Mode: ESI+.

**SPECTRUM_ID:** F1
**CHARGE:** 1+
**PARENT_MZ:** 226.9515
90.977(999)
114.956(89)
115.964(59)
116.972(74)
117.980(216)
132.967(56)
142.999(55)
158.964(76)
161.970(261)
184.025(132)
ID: Reads as inorganic or metal-containing ion. Eluted at 414 s.

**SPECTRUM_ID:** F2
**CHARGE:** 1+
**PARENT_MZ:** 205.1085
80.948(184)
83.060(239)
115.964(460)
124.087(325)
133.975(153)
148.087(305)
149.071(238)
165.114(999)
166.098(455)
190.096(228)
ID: Best ion formula, uncertain: C10H13N4O+. Eluted at 414 s.
Annotated peaks: 166.098 C8H12N3O+ (loss of C2HN); 149.071 C8H9N2O+ (loss of C2H4N2); 148.087 C8H10N3+ (loss of C2H3NO); 124.087 C6H10N3+ (loss of C4H3NO); 83.060 C4H7N2+ (loss of C6H6N2O)

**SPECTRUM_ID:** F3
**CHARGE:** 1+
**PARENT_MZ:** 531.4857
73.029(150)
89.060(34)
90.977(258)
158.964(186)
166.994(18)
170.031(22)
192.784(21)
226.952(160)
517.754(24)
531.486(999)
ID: Composition C32H64N2NaO2+; not identified further. This ion alone may not settle the call. Eluted at 416 s.

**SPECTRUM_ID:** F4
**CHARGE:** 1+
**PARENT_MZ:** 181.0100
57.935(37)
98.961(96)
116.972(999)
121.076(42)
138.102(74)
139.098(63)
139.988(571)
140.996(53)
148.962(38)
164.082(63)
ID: Reads as inorganic or metal-containing ion. A better scan would help confirm this. Eluted at 418 s.

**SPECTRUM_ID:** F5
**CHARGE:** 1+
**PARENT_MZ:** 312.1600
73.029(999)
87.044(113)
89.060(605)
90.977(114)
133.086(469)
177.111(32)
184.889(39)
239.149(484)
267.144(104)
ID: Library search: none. No confident formula. By mass alone: 89.060 C4H9O2+, 87.044 C4H7O2+, 73.029 C3H5O2+. Eluted at 418 s.

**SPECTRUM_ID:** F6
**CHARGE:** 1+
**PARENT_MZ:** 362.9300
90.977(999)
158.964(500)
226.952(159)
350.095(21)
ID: Reads as salt cluster ion (C2H9O10SNa6+). Eluted at 418 s.

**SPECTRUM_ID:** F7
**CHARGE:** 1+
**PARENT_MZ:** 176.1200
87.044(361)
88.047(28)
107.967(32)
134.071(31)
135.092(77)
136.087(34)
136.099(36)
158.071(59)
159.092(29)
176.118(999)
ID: C10H14N3+; most likely C10H13N3 as [M+H]+. No structure assigned. Eluted at 421 s.

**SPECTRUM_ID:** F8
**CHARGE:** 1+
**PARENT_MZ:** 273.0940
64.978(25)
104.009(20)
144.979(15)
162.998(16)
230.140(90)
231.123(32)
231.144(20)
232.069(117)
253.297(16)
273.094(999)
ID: Best ion formula, uncertain: C10H18NaO7+. This ion alone may not settle the call. Eluted at 422 s.

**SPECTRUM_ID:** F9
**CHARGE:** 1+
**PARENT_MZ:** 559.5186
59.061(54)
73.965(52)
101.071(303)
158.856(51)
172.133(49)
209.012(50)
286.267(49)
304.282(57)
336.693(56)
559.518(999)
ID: [M+Na]+ of C34H68N2O2; a weak lead is N-[2-(hexadecanoylamino)ethyl]hexadecanamide, CCCCCCCCCCCCCCCC(=O)NCCNC(=O)CCCCCCCCCCCCCCC or something close to it. Likely class: Fatty Acyls. This ion alone may not settle the call. Eluted at 422 s.
Annotated peaks: 559.518 C34H68N2NaO2+ (precursor); 172.133 C9H18NO2+; 101.071 C4H9N2O+; 59.061 C2H7N2+

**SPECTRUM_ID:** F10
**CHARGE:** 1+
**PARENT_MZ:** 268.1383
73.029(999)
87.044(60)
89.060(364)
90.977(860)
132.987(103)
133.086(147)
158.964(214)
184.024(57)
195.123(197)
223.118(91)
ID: C10H22NO7+; most likely C10H18O7 as [M+NH4]+. No structure assigned. Likely class: Carboxylic acids and derivatives. A better scan would help confirm this. Eluted at 423 s.
Annotated peaks: 223.118 C9H19O6+ (loss of CH3NO); 195.123 C8H19O5+ (loss of C2H3NO2); 89.060 C4H9O2+ (loss of C6H13NO5); 87.044 C4H7O2+ (loss of C6H15NO5); 73.029 C3H5O2+ (loss of C7H17NO5)
Chance of each structure for C10H18O7 [M+NH4]+: 2-[2-[2-(2-formyloxyethoxy)ethoxy]ethoxy]ethyl formate, O=COCCOCCOCCOCCOC=O, p=0.40; O=CC(=O)OCCOCCOCCOCCO (in silico), p=0.05; other, p=0.55

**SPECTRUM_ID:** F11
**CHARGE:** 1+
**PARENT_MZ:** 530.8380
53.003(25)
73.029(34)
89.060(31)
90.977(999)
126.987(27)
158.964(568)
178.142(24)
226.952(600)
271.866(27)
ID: Reads as salt cluster ion (C5H9O12Cl2Na7K+). Eluted at 425 s.

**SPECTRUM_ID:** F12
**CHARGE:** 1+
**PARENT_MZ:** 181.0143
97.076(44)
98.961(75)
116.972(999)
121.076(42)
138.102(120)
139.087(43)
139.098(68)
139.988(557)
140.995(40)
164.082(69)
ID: Reads as nickel adduct ion (NiC6H9N3+). Eluted at 429 s.

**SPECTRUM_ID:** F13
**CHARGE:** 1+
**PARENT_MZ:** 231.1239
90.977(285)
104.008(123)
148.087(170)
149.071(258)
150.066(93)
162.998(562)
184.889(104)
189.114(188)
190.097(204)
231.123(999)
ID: Composition C12H15N4O+; not identified further. A better scan would help confirm this. Eluted at 429 s.

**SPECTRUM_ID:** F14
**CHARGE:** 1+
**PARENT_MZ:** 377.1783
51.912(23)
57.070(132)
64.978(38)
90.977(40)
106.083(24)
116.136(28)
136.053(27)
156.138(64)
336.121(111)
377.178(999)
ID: Composition C15H30NaO9+; not identified further. This ion alone may not settle the call. Eluted at 429 s.

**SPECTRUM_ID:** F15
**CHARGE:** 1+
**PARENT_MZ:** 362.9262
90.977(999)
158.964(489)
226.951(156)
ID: Reads as salt cluster ion (C5H5O10Na6+). Eluted at 430 s.

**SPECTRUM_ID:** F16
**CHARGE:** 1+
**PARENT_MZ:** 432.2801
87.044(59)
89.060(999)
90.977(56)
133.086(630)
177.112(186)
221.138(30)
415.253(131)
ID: [M+NH4]+ of C18H38O10, probably Nonaethylene glycol, OCCOCCOCCOCCOCCOCCOCCOCCOCCO. Likely class: Organooxygen compounds. Eluted at 430 s.
Annotated peaks: 415.253 C18H39O10+ (loss of NH3); 177.112 C8H17O4+; 89.060 C4H9O2+; 87.044 C4H7O2+
Chance of each structure for C18H38O10 [M+NH4]+: Nonaethylene glycol, OCCOCCOCCOCCOCCOCCOCCOCCOCCO, p=0.88; other, p=0.12

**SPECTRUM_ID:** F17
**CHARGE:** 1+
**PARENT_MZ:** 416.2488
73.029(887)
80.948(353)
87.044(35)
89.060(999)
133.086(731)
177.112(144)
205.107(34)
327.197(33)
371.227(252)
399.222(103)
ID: C17H38NO10+; most likely C17H34O10 as [M+NH4]+. No structure assigned. Likely class: Carboxylic acids and derivatives. Eluted at 431 s.
Annotated peaks: 399.222 C17H35O10+ (loss of NH3); 371.227 C16H35O9+ (loss of CH3NO); 177.112 C8H17O4+; 89.060 C4H9O2+; 73.029 C3H5O2+
Chance of each structure for C17H34O10 [M+NH4]+: O=COCCOCCOCCOCCOCCOCCOCCOCCO (in silico), p=0.21; other, p=0.79

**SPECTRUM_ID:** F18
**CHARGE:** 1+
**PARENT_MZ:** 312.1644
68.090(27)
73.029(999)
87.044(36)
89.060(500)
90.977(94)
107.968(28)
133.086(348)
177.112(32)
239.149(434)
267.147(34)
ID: C12H26NO8+; most likely C12H22O8 as [M+NH4]+. No structure assigned. Likely class: Carboxylic acids and derivatives. Eluted at 431 s.
Annotated peaks: 239.149 C10H23O6+ (loss of C2H3NO2); 89.060 C4H9O2+; 73.029 C3H5O2+
Chance of each structure for C12H22O8 [M+NH4]+: O=COCCOCCOCCOCCOCCOC=O (in silico), p=0.18; other, p=0.82

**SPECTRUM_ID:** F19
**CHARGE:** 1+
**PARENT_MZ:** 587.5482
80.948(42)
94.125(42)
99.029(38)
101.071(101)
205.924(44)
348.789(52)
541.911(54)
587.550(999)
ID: Best ion formula, uncertain: C36H72N2NaO2+. This ion alone may not settle the call. Eluted at 433 s.

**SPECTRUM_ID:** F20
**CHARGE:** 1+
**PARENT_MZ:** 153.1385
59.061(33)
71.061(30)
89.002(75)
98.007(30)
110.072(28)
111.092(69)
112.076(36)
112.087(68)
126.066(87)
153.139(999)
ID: Best ion formula, uncertain: C9H17N2+. Eluted at 434 s.

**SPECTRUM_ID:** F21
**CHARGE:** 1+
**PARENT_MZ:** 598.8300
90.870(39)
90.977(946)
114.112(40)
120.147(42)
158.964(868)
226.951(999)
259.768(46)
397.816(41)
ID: Reads as inorganic or metal-containing ion. Eluted at 434 s.

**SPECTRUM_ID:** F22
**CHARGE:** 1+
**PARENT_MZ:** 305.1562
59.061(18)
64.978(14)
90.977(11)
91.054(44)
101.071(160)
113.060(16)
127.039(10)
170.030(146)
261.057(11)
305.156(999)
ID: Composition C12H26NaO7+; not identified further. This ion alone may not settle the call. Eluted at 435 s.

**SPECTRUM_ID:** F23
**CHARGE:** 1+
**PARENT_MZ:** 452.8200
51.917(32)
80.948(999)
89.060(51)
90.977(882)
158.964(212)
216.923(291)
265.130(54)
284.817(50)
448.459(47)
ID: Reads as inorganic or metal-containing ion. Eluted at 435 s.

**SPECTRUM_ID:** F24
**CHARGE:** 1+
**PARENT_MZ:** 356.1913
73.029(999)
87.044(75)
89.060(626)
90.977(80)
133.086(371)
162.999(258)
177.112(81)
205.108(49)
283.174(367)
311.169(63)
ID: Best ion formula, uncertain: C14H30NO9+. Eluted at 436 s.
Annotated peaks: 311.169 C13H27O8+ (loss of CH3NO); 283.174 C12H27O7+ (loss of C2H3NO2); 205.108 C9H17O5+ (loss of C5H13NO4); 177.112 C8H17O4+ (loss of C6H13NO5); 89.060 C4H9O2+; 87.044 C4H7O2+; 73.029 C3H5O2+
Chance of each structure for C14H26O9 [M+NH4]+: O=COCCOCCOCCOCCOCCOCCOC=O (in silico), p=0.09; O=C(O)CCOCCOCCOCCOCCOCCC(=O)O, p=0.04; other, p=0.87

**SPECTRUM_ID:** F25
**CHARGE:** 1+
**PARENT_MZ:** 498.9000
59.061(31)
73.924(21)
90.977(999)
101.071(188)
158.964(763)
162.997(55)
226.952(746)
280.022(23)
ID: Reads as salt cluster ion (C7H3O10F6Na6+). Eluted at 437 s.

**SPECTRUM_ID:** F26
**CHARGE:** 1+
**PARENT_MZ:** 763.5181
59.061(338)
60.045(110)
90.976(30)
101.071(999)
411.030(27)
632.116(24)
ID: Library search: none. No confident formula. By mass alone: 101.071 C4H9N2O+, 60.045 C2H6NO+, 59.061 C2H7N2+. Eluted at 437 s.

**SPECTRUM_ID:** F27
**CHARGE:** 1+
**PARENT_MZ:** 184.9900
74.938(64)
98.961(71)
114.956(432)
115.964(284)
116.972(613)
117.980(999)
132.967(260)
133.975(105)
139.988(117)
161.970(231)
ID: Reads as inorganic or metal-containing ion. Eluted at 439 s.

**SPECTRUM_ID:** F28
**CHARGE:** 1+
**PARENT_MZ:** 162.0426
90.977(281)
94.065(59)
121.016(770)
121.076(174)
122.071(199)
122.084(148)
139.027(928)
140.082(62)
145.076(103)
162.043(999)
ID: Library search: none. No confident formula. Eluted at 439 s.

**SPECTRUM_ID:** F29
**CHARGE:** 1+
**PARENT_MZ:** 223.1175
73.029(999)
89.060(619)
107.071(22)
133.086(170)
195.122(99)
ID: Tentatively 2-[2-[2-(2-hydroxyethoxy)ethoxy]ethoxy]ethyl formate, O=COCCOCCOCCOCCO (C9H18O6, [M+H]+). Likely class: Carboxylic acids and derivatives. Eluted at 439 s.
Annotated peaks: 195.122 C8H19O5+ (loss of CO); 89.060 C4H9O2+ (loss of C5H10O4); 73.029 C3H5O2+ (loss of C6H14O4)
Chance of each structure for C9H18O6 [M+H]+: 2-[2-[2-(2-hydroxyethoxy)ethoxy]ethoxy]ethyl formate, O=COCCOCCOCCOCCO, p=0.54; other, p=0.46

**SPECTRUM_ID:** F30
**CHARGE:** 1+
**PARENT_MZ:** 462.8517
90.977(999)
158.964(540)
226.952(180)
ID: Reads as salt cluster ion (C4H8O10Cl2Na6K+). Eluted at 440 s.

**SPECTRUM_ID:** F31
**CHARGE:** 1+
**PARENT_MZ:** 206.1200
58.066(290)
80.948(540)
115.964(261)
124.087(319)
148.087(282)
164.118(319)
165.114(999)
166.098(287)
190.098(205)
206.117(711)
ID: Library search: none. No confident formula. By mass alone: 58.066 C3H8N+. Eluted at 441 s.

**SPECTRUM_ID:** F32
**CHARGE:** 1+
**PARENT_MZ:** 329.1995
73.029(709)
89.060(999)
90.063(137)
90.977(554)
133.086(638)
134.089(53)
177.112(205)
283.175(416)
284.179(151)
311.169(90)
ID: Tentatively O=COCCOCCOCCOCCOCCOCCO (C13H26O8, [M+NH4]+). What was isolated is the M+1 isotope of that ion. Eluted at 441 s.

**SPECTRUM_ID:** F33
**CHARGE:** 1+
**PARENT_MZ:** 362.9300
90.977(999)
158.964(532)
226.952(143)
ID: Reads as salt cluster ion (C2H9O10SNa6+). Eluted at 441 s.

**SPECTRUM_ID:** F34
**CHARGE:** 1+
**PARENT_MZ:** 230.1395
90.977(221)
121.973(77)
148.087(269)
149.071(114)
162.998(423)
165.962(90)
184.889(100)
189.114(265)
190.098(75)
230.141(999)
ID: Best ion formula, uncertain: C12H16N5+. A better scan would help confirm this. Eluted at 443 s.

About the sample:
Acquired on: Q Exactive
Preparation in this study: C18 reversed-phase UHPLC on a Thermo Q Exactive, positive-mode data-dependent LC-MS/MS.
Material: standard mix
Method: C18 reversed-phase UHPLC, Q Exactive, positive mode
Run type: standard
Title: EMP 500 Metabolomics
MassIVE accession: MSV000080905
